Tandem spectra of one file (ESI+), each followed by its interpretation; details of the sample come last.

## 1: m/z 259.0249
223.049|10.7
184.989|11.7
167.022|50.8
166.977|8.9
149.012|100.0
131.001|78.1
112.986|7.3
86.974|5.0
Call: Likely metal adduct ion. Estimated probability 0.82. Retention time: 7.3 min.

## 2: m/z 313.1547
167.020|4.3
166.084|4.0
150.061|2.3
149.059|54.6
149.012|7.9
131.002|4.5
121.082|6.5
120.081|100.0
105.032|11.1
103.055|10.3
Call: [M+H]+ of C18H20N2O3; a weak lead is Phe-Phe, NC(Cc1ccccc1)C(=O)NC(Cc1ccccc1)C(=O)O or something close to it. Likely class: Carboxylic acids and derivatives. Estimated probability 0.64. Retention time: 3.7 min.
Chance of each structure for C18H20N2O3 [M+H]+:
- Phe-Phe, NC(Cc1ccccc1)C(=O)NC(Cc1ccccc1)C(=O)O (64%)
- NC(Cc1ccccc1)C(=O)NCCOC(=O)c1ccccc1 (in silico) (4%)
- something else (32%)
Peak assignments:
- 105.032 = C7H5O+
- 120.081 = C8H10N+
- 149.059 = C9H9O2+

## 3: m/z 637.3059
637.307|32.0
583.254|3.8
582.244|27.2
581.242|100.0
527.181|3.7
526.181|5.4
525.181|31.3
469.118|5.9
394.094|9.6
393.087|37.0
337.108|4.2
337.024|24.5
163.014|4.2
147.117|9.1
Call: Best ion formula, uncertain: C33H51O8P2+. Estimated probability 0.58. Retention time: 8.8 min.
Chance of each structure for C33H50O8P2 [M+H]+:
- CC(C)(C)c1ccc(OP2(=O)OCC3(CO2)COP(=O)(Oc2ccc(C(C)(C)C)cc2C(C)(C)C)OC3)c(C(C)(C)C)c1 (47%)
- something else (53%)
Peak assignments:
- 147.117 = C11H15+
- 163.014 = C5H8O4P+
- 393.087 = C15H23O8P2+
- 469.118 = C21H27O8P2+
- 525.181 = C25H35O8P2+
- 581.242 = C29H43O8P2+ loss of C4H8
- 637.307 = precursor

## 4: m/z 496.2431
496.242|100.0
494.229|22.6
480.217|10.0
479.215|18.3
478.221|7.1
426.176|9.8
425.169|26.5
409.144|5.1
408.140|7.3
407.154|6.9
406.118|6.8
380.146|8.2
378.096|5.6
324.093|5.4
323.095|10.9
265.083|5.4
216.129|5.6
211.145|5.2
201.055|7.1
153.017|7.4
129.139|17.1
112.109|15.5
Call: Composition C27H34N3O6+; not identified further. This scan alone may not settle the call. Retention time: 3.3 min.

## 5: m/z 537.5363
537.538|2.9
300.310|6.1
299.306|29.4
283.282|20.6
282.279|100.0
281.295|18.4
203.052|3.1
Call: [M+H]+ of C34H68N2O2; a weak lead is N-[2-(hexadecanoylamino)ethyl]hexadecanamide, CCCCCCCCCCCCCCCC(=O)NCCNC(=O)CCCCCCCCCCCCCCC or something close to it. Likely class: Fatty Acyls. Estimated probability 0.68. Retention time: 12.0 min.
Chance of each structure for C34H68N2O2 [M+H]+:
- N-[2-(hexadecanoylamino)ethyl]hexadecanamide, CCCCCCCCCCCCCCCC(=O)NCCNC(=O)CCCCCCCCCCCCCCC (68%)
- something else (32%)
Peak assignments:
- 281.295 = C18H37N2+
- 282.279 = C18H36NO+
- 299.306 = C18H39N2O+
- 537.538 = precursor

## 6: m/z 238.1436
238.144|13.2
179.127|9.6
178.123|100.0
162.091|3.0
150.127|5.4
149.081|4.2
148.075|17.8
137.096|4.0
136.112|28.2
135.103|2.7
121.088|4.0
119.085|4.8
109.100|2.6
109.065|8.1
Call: Ion C13H20NO3+, likely [M+H]+ of C13H19NO3; structure open. Estimated probability 0.85. Retention time: 5.5 min.
Peak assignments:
- 109.065 = C7H9O+
- 119.085 = C9H11+
- 136.112 = C9H14N+
- 137.096 = C9H13O+
- 148.075 = C9H10NO+ loss of C4H10O2
- 150.127 = C10H16N+ loss of C3H4O3
- 178.123 = C11H16NO+ loss of C2H4O2
- 238.144 = precursor

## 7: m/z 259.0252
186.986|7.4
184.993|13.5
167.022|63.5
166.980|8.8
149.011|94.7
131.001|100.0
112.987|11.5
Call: Likely metal adduct ion. Estimated probability 0.82. Retention time: 6.9 min.

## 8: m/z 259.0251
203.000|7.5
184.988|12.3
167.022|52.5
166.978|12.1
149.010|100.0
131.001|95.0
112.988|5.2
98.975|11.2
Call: Likely metal adduct ion. Estimated probability 0.82. Retention time: 7.5 min.

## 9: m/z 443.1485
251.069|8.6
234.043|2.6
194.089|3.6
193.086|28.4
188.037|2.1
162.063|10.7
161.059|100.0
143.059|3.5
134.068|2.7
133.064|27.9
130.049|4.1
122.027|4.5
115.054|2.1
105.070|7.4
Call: Ion C19H27N2O8S+, likely [M+H]+ of C19H26N2O8S; structure open. Likely class: Carboxylic acids and derivatives. Estimated probability 0.88. Retention time: 3.6 min.
Chance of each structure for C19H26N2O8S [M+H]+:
- N-gamma-glutamyl-S-sinapyl-cysteine, COc1cc(C=CCSCC(NC(=O)CCC(N)C(=O)O)C(=O)O)cc(OC)c1O (27%)
- something else (73%)
Peak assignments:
- 105.070 = C8H9+
- 122.027 = C3H8NO2S+
- 130.049 = C5H8NO3+
- 133.064 = C9H9O+
- 161.059 = C10H9O2+
- 193.086 = C11H13O3+

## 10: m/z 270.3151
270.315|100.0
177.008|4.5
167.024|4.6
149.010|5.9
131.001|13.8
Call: Best ion formula, uncertain: C18H40N+. Retention time: 7.6 min.

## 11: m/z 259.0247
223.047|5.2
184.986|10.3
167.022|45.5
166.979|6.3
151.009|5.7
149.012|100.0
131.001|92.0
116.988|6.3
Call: Likely metal adduct ion. Estimated probability 0.82. Retention time: 5.3 min.

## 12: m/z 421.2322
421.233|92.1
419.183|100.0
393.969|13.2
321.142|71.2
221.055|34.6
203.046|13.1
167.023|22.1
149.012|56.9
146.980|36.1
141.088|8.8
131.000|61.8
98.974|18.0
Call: Best structure, with high confidence: Tri(butoxyethyl)phosphate, CCCCOCCOP(=O)(OCCOCCCC)OCCOCCCC (C18H39O7P, [M+Na]+). Estimated probability 0.90. Retention time: 7.3 min.
Chance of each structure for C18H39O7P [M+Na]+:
- Tri(butoxyethyl)phosphate, CCCCOCCOP(=O)(OCCOCCCC)OCCOCCCC (90%)
- something else (10%)
Peak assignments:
- 141.088 = C6H14NaO2+
- 146.980 = C2H5NaO4P+
- 221.055 = C6H15NaO5P+
- 321.142 = C12H27NaO6P+
- 421.233 = precursor

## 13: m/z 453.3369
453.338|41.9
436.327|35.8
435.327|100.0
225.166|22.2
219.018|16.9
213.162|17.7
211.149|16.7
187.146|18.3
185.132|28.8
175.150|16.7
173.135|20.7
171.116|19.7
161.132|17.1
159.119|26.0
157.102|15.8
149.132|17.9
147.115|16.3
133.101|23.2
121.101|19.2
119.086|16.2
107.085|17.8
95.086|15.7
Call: Best ion formula, uncertain: C30H45O3+. This spectrum alone may not be enough to confirm it. Retention time: 5.1 min.

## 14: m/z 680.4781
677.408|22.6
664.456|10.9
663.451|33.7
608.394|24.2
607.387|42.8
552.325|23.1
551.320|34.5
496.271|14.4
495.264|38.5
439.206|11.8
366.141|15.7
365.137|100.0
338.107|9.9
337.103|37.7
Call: Best ion formula, uncertain: C42H67NO4P+. This scan alone may not settle the call. Retention time: 11.8 min.

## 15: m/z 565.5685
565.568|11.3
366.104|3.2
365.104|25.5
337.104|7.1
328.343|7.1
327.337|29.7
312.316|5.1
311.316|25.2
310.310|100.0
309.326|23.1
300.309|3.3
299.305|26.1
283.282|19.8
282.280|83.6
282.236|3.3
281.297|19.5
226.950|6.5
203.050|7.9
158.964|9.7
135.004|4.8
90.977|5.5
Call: [M+H]+ of C36H72N2O2; probably N-[2-(hexadecanoylamino)ethyl]octadecanamide, CCCCCCCCCCCCCCCCCC(=O)NCCNC(=O)CCCCCCCCCCCCCCC or a near isomer. Estimated probability 0.72. Retention time: 13.1 min.
Chance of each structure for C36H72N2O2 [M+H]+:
- N-[2-(hexadecanoylamino)ethyl]octadecanamide, CCCCCCCCCCCCCCCCCC(=O)NCCNC(=O)CCCCCCCCCCCCCCC (72%)
- something else (28%)
Peak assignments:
- 282.280 = C18H36NO+
- 299.305 = C18H39N2O+
- 309.326 = C20H41N2+
- 310.310 = C20H40NO+
- 327.337 = C20H43N2O+
- 565.568 = precursor

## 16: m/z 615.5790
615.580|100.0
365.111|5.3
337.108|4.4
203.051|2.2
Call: Composition C38H76N2NaO2+; not identified further. Another ion of the same compound would help confirm this. Retention time: 11.9 min.

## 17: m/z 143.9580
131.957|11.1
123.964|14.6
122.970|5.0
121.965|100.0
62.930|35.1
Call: Likely inorganic or metal-containing ion. Estimated probability 0.80. Retention time: 12.6 min.

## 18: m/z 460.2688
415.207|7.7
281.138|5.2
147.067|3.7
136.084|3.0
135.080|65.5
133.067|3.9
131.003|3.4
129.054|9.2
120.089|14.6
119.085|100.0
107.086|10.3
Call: Best ion formula, uncertain: C26H38NO6+. This scan alone may not settle the call. Estimated probability 0.77. Retention time: 6.3 min.
Peak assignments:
- 119.085 = C9H11+
- 129.054 = C6H9O3+
- 135.080 = C9H11O+
- 281.138 = C15H21O5+

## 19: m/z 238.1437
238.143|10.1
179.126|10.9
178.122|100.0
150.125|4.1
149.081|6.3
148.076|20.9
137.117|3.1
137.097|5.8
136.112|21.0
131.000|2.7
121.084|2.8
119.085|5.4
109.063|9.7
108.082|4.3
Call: Ion C13H20NO3+, likely [M+H]+ of C13H19NO3; structure open. This scan alone may not settle the call. Estimated probability 0.82. Retention time: 5.4 min.
Peak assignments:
- 119.085 = C9H11+
- 136.112 = C9H14N+
- 148.076 = C9H10NO+ loss of C4H10O2
- 178.122 = C11H16NO+ loss of C2H4O2
- 238.143 = precursor

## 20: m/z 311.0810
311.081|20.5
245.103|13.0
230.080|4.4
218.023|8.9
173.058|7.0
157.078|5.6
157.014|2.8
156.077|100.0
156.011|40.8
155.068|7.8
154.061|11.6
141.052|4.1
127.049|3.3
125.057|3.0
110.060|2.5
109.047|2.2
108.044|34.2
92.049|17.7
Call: Likely Sulfadimethoxine, COc1cc(NS(=O)(=O)c2ccc(N)cc2)nc(OC)n1 (C12H14N4O4S, [M+H]+). Likely class: Benzene and substituted derivatives. Estimated probability 0.79. Retention time: 4.3 min.
Chance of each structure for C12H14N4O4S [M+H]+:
- Sulfadimethoxine, COc1cc(NS(=O)(=O)c2ccc(N)cc2)nc(OC)n1 (79%)
- sulphamoprine, COc1cc(OC)nc(NS(=O)(=O)c2ccc(N)cc2)n1 (9%)
- Sulfadoxine, COc1ncnc(NS(=O)(=O)c2ccc(N)cc2)c1OC (5%)
- something else (7%)
Peak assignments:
- 92.049 = C6H6N+
- 108.044 = C6H6NO+
- 154.061 = C6H8N3O2+
- 156.011 = C6H6NO2S+
- 156.077 = C6H10N3O2+
- 218.023 = C6H8N3O4S+ loss of C6H7N
- 245.103 = C12H13N4O2+ loss of H2O2S
- 311.081 = precursor

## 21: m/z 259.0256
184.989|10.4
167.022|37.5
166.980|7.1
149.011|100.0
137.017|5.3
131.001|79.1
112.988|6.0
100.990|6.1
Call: Likely metal adduct ion. Estimated probability 0.82. Retention time: 4.7 min.

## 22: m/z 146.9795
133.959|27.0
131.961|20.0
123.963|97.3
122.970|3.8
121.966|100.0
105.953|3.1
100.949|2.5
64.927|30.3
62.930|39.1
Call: Likely inorganic or metal-containing ion. Estimated probability 0.80. Retention time: 13.2 min.

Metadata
Source given for the study: food metagenome
Acquired on: maXis
Run details: material: beverage; extract: ethanol-water; method: C18 reverse phase, positive ESI, maXis Impact HD
Study: GFOP - Food - Plate1-26;28
Accession: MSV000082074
